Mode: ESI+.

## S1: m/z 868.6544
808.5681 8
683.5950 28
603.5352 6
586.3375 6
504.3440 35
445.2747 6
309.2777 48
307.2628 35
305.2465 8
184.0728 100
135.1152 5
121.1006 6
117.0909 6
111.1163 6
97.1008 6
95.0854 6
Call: Small ions: 121.1006 C9H13+, 117.0909 C6H13O2+, 111.1163 C8H15+, 97.1008 C7H13+, 95.0854 C7H11+. tR 3395 s.

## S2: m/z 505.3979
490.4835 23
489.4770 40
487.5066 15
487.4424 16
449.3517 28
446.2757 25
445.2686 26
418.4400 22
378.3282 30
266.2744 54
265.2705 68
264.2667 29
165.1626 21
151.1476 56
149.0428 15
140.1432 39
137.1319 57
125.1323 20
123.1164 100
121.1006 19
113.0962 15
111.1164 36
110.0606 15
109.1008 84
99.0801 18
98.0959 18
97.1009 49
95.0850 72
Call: Small ions: 165.1626 C12H21+, 151.1476 C11H19+, 140.1432 C9H18N+, 137.1319 C10H17+, 125.1323 C9H17+, 123.1164 C9H15+, 121.1006 C9H13+, 113.0962 C7H13O+, 111.1164 C8H15+, 109.1008 C8H13+, 99.0801 C6H11O+, 98.0959 C6H12N+, 97.1009 C7H13+, 95.0850 C7H11+. tR 3405 s.

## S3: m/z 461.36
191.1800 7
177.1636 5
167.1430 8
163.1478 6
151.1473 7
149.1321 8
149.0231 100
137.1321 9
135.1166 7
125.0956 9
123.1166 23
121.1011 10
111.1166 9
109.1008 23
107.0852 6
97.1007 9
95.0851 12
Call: Small ions: 167.1430 C11H19O+, 163.1478 C12H19+, 151.1473 C11H19+, 149.1321 C11H17+, 137.1321 C10H17+, 135.1166 C10H15+, 123.1166 C9H15+, 121.1011 C9H13+, 111.1166 C8H15+, 109.1008 C8H13+, 107.0852 C8H11+, 97.1007 C7H13+, 95.0851 C7H11+. tR 3450 s.

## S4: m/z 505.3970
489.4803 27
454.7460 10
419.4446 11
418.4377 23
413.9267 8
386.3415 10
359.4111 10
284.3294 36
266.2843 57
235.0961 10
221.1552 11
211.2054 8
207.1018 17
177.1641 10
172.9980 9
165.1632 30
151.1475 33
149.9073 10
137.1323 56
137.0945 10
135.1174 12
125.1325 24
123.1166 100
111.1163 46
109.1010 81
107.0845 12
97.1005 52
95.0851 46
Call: Small ions: 165.1632 C12H21+, 151.1475 C11H19+, 137.1323 C10H17+, 125.1325 C9H17+, 123.1166 C9H15+, 111.1163 C8H15+, 109.1010 C8H13+, 107.0845 C8H11+, 97.1005 C7H13+, 95.0851 C7H11+. tR 3472 s.

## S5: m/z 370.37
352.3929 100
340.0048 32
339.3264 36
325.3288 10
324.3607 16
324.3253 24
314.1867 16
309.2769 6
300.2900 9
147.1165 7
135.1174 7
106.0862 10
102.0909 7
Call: Small ions: 147.1165 C11H15+, 106.0862 C4H12NO2+. tR 3445 s.

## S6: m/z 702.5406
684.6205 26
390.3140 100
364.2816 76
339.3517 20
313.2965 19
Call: Not annotated. tR 3472 s.

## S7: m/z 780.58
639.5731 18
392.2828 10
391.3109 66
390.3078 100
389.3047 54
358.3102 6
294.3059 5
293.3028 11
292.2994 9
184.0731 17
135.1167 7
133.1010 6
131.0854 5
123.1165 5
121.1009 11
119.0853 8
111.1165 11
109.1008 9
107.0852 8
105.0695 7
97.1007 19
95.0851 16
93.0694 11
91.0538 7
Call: Small ions: 135.1167 C10H15+, 133.1010 C10H13+, 121.1009 C9H13+, 119.0853 C9H11+, 111.1165 C8H15+, 109.1008 C8H13+, 107.0852 C8H11+, 105.0695 C8H9+, 97.1007 C7H13+, 95.0851 C7H11+, 93.0694 C7H9+, 91.0538 C7H7+. tR 3500 s.

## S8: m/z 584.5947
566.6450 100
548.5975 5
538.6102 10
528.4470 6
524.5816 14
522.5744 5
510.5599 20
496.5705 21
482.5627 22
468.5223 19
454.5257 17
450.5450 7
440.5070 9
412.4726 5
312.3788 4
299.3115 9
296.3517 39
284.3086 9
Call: Likely inorganic or metal-containing ion. tR 3476 s.

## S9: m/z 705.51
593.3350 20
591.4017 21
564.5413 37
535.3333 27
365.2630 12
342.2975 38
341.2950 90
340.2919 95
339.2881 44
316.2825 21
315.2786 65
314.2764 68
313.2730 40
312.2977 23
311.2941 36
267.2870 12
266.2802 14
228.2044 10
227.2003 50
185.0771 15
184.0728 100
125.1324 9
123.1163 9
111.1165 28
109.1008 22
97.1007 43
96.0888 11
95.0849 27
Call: Small ions: 125.1324 C9H17+, 123.1163 C9H15+, 111.1165 C8H15+, 109.1008 C8H13+, 97.1007 C7H13+, 95.0849 C7H11+. tR 3500 s.

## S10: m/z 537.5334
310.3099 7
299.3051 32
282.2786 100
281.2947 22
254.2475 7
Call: Not annotated. tR 3481 s.

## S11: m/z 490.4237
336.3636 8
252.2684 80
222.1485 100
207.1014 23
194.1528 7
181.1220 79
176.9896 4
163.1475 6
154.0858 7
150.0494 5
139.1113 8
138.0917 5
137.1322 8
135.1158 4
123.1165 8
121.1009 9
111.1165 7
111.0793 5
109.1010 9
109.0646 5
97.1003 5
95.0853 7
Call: Small ions: 163.1475 C12H19+, 154.0858 C8H12NO2+, 139.1113 C9H15O+, 137.1322 C10H17+, 123.1165 C9H15+, 121.1009 C9H13+, 111.1165 C8H15+, 109.1010 C8H13+, 97.1003 C7H13+, 95.0853 C7H11+. tR 3485 s.

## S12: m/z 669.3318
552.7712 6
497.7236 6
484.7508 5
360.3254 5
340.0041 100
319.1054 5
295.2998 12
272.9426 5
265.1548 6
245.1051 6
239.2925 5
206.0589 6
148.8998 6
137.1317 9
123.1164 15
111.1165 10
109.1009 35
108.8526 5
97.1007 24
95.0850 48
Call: Small ions: 137.1317 C10H17+, 123.1164 C9H15+, 111.1165 C8H15+, 109.1009 C8H13+, 97.1007 C7H13+, 95.0850 C7H11+. tR 3402 s.

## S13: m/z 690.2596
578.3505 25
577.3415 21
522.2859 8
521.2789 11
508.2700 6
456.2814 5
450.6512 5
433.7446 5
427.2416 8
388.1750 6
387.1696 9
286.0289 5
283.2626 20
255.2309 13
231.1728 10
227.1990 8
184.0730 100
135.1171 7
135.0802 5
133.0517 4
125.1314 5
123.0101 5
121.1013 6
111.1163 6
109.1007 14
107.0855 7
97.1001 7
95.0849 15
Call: Small ions: 135.1171 C10H15+, 135.0802 C9H11O+, 125.1314 C9H17+, 121.1013 C9H13+, 111.1163 C8H15+, 109.1007 C8H13+, 107.0855 C8H11+, 95.0849 C7H11+. tR 3425 s.

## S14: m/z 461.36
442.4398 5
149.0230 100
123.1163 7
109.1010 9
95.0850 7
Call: Small ions: 123.1163 C9H15+, 109.1010 C8H13+, 95.0850 C7H11+. tR 3380 s.

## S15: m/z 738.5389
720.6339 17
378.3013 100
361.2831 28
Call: Unassigned. tR 3419 s.

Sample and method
Sample origin: Homo sapiens
Mass spectrometer: LTQ Orbitrap Velos
Time: 36 h
Treatment: icMERS-CoV infection
Extract: MPLEx chloroform phase (lipids)
Material: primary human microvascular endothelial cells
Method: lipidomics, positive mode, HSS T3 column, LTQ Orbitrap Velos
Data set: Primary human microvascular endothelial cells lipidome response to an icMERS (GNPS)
